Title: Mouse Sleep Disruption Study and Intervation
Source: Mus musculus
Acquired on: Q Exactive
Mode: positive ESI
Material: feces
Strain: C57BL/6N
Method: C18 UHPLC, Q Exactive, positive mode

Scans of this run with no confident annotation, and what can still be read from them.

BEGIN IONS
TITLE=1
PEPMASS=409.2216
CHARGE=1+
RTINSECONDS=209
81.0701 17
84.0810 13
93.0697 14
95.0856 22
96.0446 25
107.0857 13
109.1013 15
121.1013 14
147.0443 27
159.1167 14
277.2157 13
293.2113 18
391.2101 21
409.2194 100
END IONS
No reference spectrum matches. Tentative formulas, best first: C21H30N4NaO3+ (score 0.11, explains 95%). Mass differences fit H2O to 391.2101. Fragments with one fitting formula: 159.1167 C12H15+, 109.1013 C8H13+, 107.0857 C8H11+, 95.0856 C7H11+, 93.0697 C7H9+, 84.0810 C5H10N+, 81.0701 C6H9+. Possible markers: 84.0810 (lysine or pipecolate immonium).

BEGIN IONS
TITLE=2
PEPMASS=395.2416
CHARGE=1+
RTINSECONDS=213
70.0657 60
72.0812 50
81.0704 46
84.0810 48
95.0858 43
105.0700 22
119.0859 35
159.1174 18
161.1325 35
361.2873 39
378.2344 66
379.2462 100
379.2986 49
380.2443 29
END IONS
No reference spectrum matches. No confident formula. Fragments with one fitting formula: 161.1325 C12H17+, 159.1174 C12H15+, 119.0859 C9H11+, 105.0700 C8H9+, 95.0858 C7H11+, 84.0810 C5H10N+, 81.0704 C6H9+, 72.0812 C4H10N+, 70.0657 C4H8N+. Possible markers: 84.0810 (lysine or pipecolate immonium), 70.0657 (proline immonium).

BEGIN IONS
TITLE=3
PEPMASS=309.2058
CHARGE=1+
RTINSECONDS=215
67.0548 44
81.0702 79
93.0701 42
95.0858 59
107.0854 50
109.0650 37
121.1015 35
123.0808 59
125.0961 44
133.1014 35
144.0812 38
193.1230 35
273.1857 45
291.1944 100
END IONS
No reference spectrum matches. No confident formula. Mass differences fit H2O to 291.1944, 2 H2O to 273.1857. Fragments with one fitting formula: 144.0812 C10H10N+, 133.1014 C10H13+, 123.0808 C8H11O+, 107.0854 C8H11+, 95.0858 C7H11+, 93.0701 C7H9+, 81.0702 C6H9+, 67.0548 C5H7+.

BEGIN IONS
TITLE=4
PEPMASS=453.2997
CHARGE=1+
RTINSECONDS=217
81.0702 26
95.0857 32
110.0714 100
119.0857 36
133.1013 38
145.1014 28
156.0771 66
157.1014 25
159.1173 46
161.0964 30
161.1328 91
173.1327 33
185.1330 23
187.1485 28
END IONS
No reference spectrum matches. No confident formula. Fragments with one fitting formula: 173.1327 C13H17+, 161.1328 C12H17+, 159.1173 C12H15+, 157.1014 C12H13+, 145.1014 C11H13+, 133.1013 C10H13+, 119.0857 C9H11+, 95.0857 C7H11+, 81.0702 C6H9+.

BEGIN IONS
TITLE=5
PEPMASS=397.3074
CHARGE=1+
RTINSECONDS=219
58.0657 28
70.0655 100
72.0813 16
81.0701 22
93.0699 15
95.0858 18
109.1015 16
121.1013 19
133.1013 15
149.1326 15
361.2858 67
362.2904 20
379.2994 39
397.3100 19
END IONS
Likely formula C22H40N2O4 ([M+H]+, ion C22H41N2O4+). Confidence 0.75.
Assigned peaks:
  58.0657 C3H8N+
  70.0655 C4H8N+
  72.0813 C4H10N+
  81.0701 C6H9+
  93.0699 C7H9+
  95.0858 C7H11+
  109.1015 C8H13+
  133.1013 C10H13+
  149.1326 C11H17+
  361.2858 C22H37N2O2+ loss of 2 H2O
  397.3100 C22H41N2O4+ (precursor)

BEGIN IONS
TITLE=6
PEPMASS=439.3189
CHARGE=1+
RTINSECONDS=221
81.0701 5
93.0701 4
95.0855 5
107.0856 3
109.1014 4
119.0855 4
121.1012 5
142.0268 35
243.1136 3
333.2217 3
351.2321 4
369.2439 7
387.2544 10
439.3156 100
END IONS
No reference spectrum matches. No confident formula. Fragments with one fitting formula: 119.0855 C9H11+, 109.1014 C8H13+, 107.0856 C8H11+, 95.0855 C7H11+, 93.0701 C7H9+, 81.0701 C6H9+.

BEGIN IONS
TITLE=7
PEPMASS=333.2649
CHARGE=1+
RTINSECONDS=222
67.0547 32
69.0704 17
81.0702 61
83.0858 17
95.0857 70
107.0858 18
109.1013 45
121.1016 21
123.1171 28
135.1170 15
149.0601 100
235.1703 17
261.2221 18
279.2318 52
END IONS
Composition C18H37O5+; not identified further. Likely class: Fatty Acyls. Confidence 1.00.
Assigned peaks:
  67.0547 C5H7+
  69.0704 C5H9+
  81.0702 C6H9+
  83.0858 C6H11+
  95.0857 C7H11+
  107.0858 C8H11+
  109.1013 C8H13+
  123.1171 C9H15+
  135.1170 C10H15+ loss of C8H22O5
  235.1703 C15H23O2+ loss of C3H14O3
  261.2221 C18H29O+ loss of H8O4
  279.2318 C18H31O2+ loss of 3 H2O

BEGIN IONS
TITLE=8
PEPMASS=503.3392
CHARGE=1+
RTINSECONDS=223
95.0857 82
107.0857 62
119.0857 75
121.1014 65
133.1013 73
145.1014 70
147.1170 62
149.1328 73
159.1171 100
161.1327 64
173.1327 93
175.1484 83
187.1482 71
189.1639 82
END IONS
Likely formula C30H46O6 ([M+H]+, ion C30H47O6+). A better scan would help confirm this. Confidence 0.87.
Assigned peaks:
  95.0857 C7H11+
  107.0857 C8H11+
  119.0857 C9H11+
  133.1013 C10H13+
  145.1014 C11H13+
  147.1170 C11H15+
  149.1328 C11H17+
  159.1171 C12H15+
  161.1327 C12H17+
  173.1327 C13H17+
  175.1484 C13H19+
  187.1482 C14H19+
  189.1639 C14H21+

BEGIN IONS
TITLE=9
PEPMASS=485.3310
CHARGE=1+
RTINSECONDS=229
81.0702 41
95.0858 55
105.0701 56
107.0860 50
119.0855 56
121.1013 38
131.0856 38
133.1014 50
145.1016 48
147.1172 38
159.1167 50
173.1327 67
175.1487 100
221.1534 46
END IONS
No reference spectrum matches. No confident formula. Fragments with one fitting formula: 173.1327 C13H17+, 159.1167 C12H15+, 147.1172 C11H15+, 145.1016 C11H13+, 133.1014 C10H13+, 131.0856 C10H11+, 119.0855 C9H11+, 107.0860 C8H11+, 105.0701 C8H9+, 95.0858 C7H11+, 81.0702 C6H9+.

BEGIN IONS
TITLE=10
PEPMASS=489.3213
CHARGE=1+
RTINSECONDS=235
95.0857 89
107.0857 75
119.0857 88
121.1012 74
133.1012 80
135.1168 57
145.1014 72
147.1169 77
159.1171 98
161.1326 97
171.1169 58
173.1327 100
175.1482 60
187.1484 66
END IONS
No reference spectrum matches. No confident formula. Fragments with one fitting formula: 173.1327 C13H17+, 171.1169 C13H15+, 161.1326 C12H17+, 159.1171 C12H15+, 147.1169 C11H15+, 145.1014 C11H13+, 135.1168 C10H15+, 133.1012 C10H13+, 119.0857 C9H11+, 107.0857 C8H11+, 95.0857 C7H11+.

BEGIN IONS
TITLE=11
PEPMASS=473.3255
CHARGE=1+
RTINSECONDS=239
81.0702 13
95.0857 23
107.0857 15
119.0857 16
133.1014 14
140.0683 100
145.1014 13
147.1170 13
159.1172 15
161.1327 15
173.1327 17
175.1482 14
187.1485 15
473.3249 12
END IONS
Tentative composition C29H45O5+. Confidence 0.78.
Assigned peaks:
  81.0702 C6H9+
  95.0857 C7H11+
  107.0857 C8H11+
  119.0857 C9H11+
  133.1014 C10H13+
  145.1014 C11H13+
  147.1170 C11H15+
  159.1172 C12H15+
  161.1327 C12H17+
  173.1327 C13H17+
  175.1482 C13H19+
  187.1485 C14H19+
  473.3249 C29H45O5+ (precursor)

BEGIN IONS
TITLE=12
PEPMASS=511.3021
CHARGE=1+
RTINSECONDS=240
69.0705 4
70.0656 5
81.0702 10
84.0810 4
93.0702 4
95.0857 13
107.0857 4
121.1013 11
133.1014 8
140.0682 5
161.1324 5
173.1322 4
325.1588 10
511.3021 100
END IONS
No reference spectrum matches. No confident formula. Fragments with one fitting formula: 173.1322 C13H17+, 161.1324 C12H17+, 133.1014 C10H13+, 107.0857 C8H11+, 95.0857 C7H11+, 93.0702 C7H9+, 84.0810 C5H10N+, 81.0702 C6H9+, 70.0656 C4H8N+, 69.0705 C5H9+. Possible markers: 84.0810 (lysine or pipecolate immonium), 70.0656 (proline immonium).

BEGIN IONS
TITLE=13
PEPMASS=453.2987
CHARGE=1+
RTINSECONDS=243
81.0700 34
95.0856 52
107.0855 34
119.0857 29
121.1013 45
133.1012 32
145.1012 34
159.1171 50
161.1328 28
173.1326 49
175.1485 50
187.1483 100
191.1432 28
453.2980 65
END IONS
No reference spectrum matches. Tentative formulas, best first: C24H41N2O6+ (score 0.19, explains 96%). Fragments with one fitting formula: 173.1326 C13H17+, 161.1328 C12H17+, 159.1171 C12H15+, 145.1012 C11H13+, 133.1012 C10H13+, 119.0857 C9H11+, 107.0855 C8H11+, 95.0856 C7H11+, 81.0700 C6H9+.

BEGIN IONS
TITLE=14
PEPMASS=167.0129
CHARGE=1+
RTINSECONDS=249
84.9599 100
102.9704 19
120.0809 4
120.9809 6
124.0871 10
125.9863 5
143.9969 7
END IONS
Probably not a sample metabolite as such: calcium adduct ion, CaC5H7N2O2+. Confidence 0.89.

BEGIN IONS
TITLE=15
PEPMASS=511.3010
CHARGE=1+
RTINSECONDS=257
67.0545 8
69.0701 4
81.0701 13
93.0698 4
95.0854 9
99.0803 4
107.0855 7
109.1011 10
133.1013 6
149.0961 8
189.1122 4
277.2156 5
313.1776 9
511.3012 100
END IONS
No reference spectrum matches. Tentative formulas, best first: C26H43N2O8+ (score 0.23, explains 96%). Fragments with one fitting formula: 133.1013 C10H13+, 109.1011 C8H13+, 107.0855 C8H11+, 95.0854 C7H11+, 93.0698 C7H9+, 81.0701 C6H9+, 69.0701 C5H9+, 67.0545 C5H7+.

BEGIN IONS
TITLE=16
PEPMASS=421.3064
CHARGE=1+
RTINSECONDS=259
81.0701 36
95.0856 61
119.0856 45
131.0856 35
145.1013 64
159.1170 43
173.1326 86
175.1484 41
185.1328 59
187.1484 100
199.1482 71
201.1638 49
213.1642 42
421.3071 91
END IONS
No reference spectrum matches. Tentative formulas, best first: C24H41N2O4+ (score 0.71, explains 100%). If right, neutral C24H40N2O4, [M+H]+. Assuming C24H41N2O4+: fragment formulas: 213.1642 C16H21+, 201.1638 C15H21+, 199.1482 C15H19+, 187.1484 C14H19+, 185.1328 C14H17+, 175.1484 C13H19+, 173.1326 C13H17+, 159.1170 C12H15+, 145.1013 C11H13+, 131.0856 C10H11+, 119.0856 C9H11+, 95.0856 C7H11+, 81.0701 C6H9+.

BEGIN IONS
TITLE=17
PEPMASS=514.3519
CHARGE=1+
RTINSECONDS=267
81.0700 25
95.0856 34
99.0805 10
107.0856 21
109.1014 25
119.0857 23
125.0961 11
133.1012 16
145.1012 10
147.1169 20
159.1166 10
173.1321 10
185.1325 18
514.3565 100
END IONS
Tentative composition C31H48NO5+. Confidence 0.88.
Assigned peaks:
  81.0700 C6H9+
  95.0856 C7H11+
  99.0805 C6H11O+
  107.0856 C8H11+
  109.1014 C8H13+
  119.0857 C9H11+
  125.0961 C8H13O+
  133.1012 C10H13+
  145.1012 C11H13+
  147.1169 C11H15+
  159.1166 C12H15+
  173.1321 C13H17+
  185.1325 C14H17+
  514.3565 C31H48NO5+ (precursor)

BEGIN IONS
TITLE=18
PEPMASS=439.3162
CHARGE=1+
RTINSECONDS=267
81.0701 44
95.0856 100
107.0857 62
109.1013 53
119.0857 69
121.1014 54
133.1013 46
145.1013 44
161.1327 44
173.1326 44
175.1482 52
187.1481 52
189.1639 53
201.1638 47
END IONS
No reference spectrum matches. Tentative formulas, best first: C24H43N2O5+ (score 0.78, explains 100%); C22H48O6P+ (score 0.18, explains 100%). If right, neutral C24H42N2O5, [M+H]+. Assuming C24H43N2O5+: peaks explained: 201.1638 C15H21+, 189.1639 C14H21+, 187.1481 C14H19+, 175.1482 C13H19+, 173.1326 C13H17+, 161.1327 C12H17+, 145.1013 C11H13+, 133.1013 C10H13+, 119.0857 C9H11+, 109.1013 C8H13+, 107.0857 C8H11+, 95.0856 C7H11+, 81.0701 C6H9+.

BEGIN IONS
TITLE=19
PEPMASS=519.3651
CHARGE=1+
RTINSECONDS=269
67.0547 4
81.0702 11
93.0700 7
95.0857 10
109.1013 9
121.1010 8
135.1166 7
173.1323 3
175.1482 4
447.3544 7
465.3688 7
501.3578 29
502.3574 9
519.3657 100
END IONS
Tentative composition C29H52NaO6+. A better scan would help confirm this. Confidence 0.70.
Assigned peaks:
  67.0547 C5H7+
  81.0702 C6H9+
  93.0700 C7H9+
  95.0857 C7H11+
  109.1013 C8H13+
  135.1166 C10H15+
  173.1323 C13H17+
  175.1482 C13H19+
  501.3578 C29H50NaO5+ loss of H2O
  519.3657 C29H52NaO6+ (precursor)

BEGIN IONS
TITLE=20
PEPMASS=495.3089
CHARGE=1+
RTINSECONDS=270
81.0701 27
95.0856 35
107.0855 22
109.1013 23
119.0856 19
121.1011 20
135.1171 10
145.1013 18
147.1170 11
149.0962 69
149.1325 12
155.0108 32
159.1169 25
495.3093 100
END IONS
Likely formula C29H44O5 ([M+Na]+, ion C29H44NaO5+). Confidence 0.89.
Assigned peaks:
  81.0701 C6H9+
  95.0856 C7H11+
  107.0855 C8H11+
  109.1013 C8H13+
  119.0856 C9H11+
  135.1171 C10H15+
  145.1013 C11H13+
  147.1170 C11H15+
  149.0962 C10H13O+
  149.1325 C11H17+
  159.1169 C12H15+
  495.3093 C29H44NaO5+ (precursor)

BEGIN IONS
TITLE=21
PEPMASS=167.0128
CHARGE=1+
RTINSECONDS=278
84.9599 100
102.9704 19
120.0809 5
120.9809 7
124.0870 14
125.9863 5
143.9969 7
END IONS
Probably not a sample metabolite as such: calcium adduct ion, CaC5H7N2O2+. Confidence 0.86.

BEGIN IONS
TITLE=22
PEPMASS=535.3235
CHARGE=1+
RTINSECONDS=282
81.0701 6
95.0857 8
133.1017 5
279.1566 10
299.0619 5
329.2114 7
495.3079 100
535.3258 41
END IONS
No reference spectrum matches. No confident formula. Fragments with one fitting formula: 95.0857 C7H11+, 81.0701 C6H9+.

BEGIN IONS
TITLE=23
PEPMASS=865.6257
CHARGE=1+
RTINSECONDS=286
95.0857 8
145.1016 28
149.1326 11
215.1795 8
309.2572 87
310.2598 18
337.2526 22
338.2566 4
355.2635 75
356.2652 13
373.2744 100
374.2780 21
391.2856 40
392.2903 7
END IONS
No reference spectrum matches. No confident formula. Fragments with one fitting formula: 149.1326 C11H17+, 145.1016 C11H13+, 95.0857 C7H11+.

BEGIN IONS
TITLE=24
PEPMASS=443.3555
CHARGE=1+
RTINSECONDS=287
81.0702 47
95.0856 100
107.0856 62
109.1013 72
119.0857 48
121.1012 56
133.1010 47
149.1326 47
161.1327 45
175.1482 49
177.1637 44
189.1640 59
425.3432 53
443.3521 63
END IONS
Likely formula C29H46O3 ([M+H]+, ion C29H47O3+). Confidence 0.81.
Assigned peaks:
  81.0702 C6H9+
  95.0856 C7H11+
  107.0856 C8H11+
  109.1013 C8H13+
  119.0857 C9H11+
  133.1010 C10H13+
  149.1326 C11H17+
  161.1327 C12H17+
  175.1482 C13H19+
  177.1637 C13H21+
  189.1640 C14H21+
  425.3432 C29H45O2+ loss of H2O
  443.3521 C29H47O3+ (precursor)
Possible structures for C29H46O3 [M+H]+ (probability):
  C=C(C)C1CCC2(C)CCC3(C)C(CCC4C5(C)C(O)OC(=O)C(C)(C)C5CCC43C)C12 (8%)
  CC1(C)CCC23CCC4C5(C)CCC6C(C)(C)C(O)CCC6(C)C5CCC4(OC2=O)C3C1 (3%)
  none of these (89%)

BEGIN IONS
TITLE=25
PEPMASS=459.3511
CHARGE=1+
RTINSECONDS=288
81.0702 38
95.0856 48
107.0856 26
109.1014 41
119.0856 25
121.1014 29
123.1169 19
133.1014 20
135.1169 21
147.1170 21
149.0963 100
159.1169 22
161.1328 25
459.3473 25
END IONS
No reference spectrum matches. Tentative formulas, best first: C26H51O4S+ (score 0.43, explains 96%). Fragments with one fitting formula: 161.1328 C12H17+, 159.1169 C12H15+, 147.1170 C11H15+, 135.1169 C10H15+, 133.1014 C10H13+, 123.1169 C9H15+, 119.0856 C9H11+, 109.1014 C8H13+, 107.0856 C8H11+, 95.0856 C7H11+, 81.0702 C6H9+.

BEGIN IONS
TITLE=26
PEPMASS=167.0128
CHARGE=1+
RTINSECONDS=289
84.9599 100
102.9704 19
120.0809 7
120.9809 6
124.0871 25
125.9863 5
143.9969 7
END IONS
Probably not a sample metabolite as such: calcium adduct ion, CaC5H7N2O2+. Confidence 0.89.

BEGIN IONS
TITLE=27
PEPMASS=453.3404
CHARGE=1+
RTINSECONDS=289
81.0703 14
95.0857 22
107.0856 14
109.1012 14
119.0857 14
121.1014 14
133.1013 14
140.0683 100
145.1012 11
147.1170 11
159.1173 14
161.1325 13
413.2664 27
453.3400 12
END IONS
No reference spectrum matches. No confident formula. Fragments with one fitting formula: 161.1325 C12H17+, 159.1173 C12H15+, 147.1170 C11H15+, 145.1012 C11H13+, 133.1013 C10H13+, 119.0857 C9H11+, 109.1012 C8H13+, 107.0856 C8H11+, 95.0857 C7H11+, 81.0703 C6H9+.

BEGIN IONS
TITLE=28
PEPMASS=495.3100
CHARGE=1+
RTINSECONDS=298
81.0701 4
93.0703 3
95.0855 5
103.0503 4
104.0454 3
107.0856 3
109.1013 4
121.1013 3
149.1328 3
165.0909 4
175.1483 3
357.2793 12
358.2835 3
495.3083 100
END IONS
Tentative composition C29H44NaO5+. Another ion of the same compound would help confirm this. Confidence 0.80.
Assigned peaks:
  81.0701 C6H9+
  93.0703 C7H9+
  95.0855 C7H11+
  107.0856 C8H11+
  109.1013 C8H13+
  149.1328 C11H17+
  165.0909 C10H13O2+
  175.1483 C13H19+
  357.2793 C24H37O2+ loss of C5H7NaO3
  495.3083 C29H44NaO5+ (precursor)

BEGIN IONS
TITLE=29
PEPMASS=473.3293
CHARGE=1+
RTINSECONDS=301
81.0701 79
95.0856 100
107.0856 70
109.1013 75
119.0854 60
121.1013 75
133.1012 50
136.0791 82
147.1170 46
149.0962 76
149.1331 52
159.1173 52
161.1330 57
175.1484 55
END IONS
Likely formula C29H44O5 ([M+H]+, ion C29H45O5+). Confidence 0.82.
Assigned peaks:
  81.0701 C6H9+
  95.0856 C7H11+
  107.0856 C8H11+
  109.1013 C8H13+
  119.0854 C9H11+
  133.1012 C10H13+
  147.1170 C11H15+
  149.0962 C10H13O+
  149.1331 C11H17+
  159.1173 C12H15+
  161.1330 C12H17+
  175.1484 C13H19+

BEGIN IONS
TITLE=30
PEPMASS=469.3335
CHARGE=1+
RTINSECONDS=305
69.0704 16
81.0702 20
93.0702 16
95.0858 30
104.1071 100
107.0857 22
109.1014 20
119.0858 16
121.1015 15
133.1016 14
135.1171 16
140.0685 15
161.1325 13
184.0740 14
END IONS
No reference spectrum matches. No confident formula. Fragments with one fitting formula: 161.1325 C12H17+, 135.1171 C10H15+, 133.1016 C10H13+, 119.0858 C9H11+, 109.1014 C8H13+, 107.0857 C8H11+, 104.1071 C5H14NO+, 95.0858 C7H11+, 93.0702 C7H9+, 81.0702 C6H9+, 69.0704 C5H9+. Possible markers: 104.1071 (choline).
